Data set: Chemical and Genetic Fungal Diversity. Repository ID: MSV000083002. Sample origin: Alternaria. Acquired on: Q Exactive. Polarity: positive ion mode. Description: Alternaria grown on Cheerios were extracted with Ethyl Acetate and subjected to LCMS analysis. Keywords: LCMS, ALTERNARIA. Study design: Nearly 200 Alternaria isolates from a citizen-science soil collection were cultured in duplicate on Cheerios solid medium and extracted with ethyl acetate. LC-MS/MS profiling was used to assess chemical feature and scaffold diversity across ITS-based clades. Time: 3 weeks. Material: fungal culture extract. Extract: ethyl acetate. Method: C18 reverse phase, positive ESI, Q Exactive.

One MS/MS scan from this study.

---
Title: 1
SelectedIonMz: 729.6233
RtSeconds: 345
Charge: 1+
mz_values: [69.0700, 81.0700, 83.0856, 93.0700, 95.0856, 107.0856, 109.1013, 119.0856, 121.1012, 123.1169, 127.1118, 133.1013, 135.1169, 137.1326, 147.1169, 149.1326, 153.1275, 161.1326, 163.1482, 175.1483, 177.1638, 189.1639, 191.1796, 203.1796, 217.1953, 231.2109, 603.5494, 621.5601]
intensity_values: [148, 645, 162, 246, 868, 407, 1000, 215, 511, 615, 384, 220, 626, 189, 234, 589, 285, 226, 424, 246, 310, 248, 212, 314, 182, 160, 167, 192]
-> Formula candidates: C43H85O8+ 0.84. If right, neutral C43H84O8, [M+H]+. Assuming C43H85O8+: fragments: 231.2109 C17H27+, 217.1953 C16H25+, 203.1796 C15H23+, 191.1796 C14H23+, 189.1639 C14H21+, 177.1638 C13H21+, 175.1483 C13H19+, 163.1482 C12H19+, 161.1326 C12H17+, 153.1275 C10H17O+, 149.1326 C11H17+, 137.1326 C10H17+, 127.1118 C8H15O+, 119.0856 C9H11+, 109.1013 C8H13+, 107.0856 C8H11+, 95.0856 C7H11+, 93.0700 C7H9+, 83.0856 C6H11+, 81.0700 C6H9+, 69.0700 C5H9+. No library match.
